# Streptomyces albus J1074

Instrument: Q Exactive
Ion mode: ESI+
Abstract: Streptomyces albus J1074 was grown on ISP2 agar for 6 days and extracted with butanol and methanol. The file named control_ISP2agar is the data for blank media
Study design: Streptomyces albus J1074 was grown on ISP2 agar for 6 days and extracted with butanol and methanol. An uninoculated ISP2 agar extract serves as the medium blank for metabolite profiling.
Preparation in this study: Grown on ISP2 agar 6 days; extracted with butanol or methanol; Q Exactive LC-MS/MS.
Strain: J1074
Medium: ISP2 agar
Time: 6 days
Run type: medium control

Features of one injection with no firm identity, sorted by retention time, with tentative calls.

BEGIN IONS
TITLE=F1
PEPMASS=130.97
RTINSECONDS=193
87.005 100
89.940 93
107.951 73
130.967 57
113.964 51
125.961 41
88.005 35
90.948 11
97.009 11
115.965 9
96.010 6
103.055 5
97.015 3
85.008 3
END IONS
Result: Likely inorganic or metal-containing ion.

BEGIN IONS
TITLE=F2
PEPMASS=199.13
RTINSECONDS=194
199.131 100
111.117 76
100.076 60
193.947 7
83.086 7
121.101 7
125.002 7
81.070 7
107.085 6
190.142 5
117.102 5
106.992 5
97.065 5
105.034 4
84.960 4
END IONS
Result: Formula: undetermined. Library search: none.

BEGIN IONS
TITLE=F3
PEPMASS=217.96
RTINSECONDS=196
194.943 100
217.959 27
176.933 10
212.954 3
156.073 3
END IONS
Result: Likely inorganic or metal-containing ion.

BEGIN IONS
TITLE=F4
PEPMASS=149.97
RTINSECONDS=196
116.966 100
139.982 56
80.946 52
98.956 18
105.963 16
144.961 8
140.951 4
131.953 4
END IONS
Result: Likely inorganic or metal-containing ion.

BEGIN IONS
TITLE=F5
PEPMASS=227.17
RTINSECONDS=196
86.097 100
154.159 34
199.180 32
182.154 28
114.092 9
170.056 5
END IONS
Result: Low-mass fragments fit 154.159 C10H20N+. Formula: undetermined. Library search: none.

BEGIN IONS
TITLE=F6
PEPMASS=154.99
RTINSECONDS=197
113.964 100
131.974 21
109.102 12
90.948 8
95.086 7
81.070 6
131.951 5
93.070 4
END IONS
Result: Likely iron adduct ion: FeC4H7N2O+.

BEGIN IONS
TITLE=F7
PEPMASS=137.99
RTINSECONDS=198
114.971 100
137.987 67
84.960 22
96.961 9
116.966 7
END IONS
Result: Likely inorganic or metal-containing ion.

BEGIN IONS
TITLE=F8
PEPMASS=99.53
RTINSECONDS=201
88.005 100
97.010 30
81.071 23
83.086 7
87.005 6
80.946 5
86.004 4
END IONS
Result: Formula: undetermined. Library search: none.

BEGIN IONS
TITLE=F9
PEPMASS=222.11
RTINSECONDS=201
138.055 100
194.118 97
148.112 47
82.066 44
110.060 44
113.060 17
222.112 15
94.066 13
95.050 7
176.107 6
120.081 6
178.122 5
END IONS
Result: Low-mass fragments fit 113.060 C6H9O2+, 95.050 C6H7O+, 94.066 C6H8N+, 82.066 C5H8N+. Formula: undetermined. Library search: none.

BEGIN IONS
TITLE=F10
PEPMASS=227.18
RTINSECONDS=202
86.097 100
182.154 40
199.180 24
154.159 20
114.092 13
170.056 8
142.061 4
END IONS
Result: Formula: undetermined. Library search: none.

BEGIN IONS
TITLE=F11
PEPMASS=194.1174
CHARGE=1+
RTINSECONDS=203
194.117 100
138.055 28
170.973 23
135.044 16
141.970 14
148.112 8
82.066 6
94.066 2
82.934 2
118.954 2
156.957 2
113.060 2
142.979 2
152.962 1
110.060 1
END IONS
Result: Low-mass fragments fit 148.112 C10H14N+, 113.060 C6H9O2+, 94.066 C6H8N+, 82.066 C5H8N+. Formula: undetermined. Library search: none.

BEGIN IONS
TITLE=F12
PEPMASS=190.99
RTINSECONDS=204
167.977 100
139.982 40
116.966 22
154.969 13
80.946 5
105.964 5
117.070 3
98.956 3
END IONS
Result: Likely inorganic or metal-containing ion.

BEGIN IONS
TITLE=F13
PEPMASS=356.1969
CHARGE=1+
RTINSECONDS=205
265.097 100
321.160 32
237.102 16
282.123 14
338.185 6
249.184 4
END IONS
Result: Formula: undetermined. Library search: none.

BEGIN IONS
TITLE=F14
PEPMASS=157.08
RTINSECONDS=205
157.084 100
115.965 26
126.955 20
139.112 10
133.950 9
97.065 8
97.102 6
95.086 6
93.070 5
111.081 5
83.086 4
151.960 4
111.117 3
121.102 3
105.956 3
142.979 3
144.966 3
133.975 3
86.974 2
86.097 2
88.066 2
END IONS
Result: Low-mass fragments fit 121.102 C9H13+, 97.102 C7H13+, 95.086 C7H11+, 93.070 C7H9+, 83.086 C6H11+. Formula: undetermined. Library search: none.

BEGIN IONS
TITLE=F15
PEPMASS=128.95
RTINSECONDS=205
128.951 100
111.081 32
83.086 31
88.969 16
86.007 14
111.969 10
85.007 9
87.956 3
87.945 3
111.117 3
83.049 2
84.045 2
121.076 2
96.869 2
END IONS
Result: Formula: undetermined. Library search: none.

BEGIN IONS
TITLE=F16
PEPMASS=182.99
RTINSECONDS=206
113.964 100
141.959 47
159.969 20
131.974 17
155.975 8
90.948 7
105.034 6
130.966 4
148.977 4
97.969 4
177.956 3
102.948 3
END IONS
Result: Likely inorganic or metal-containing ion.
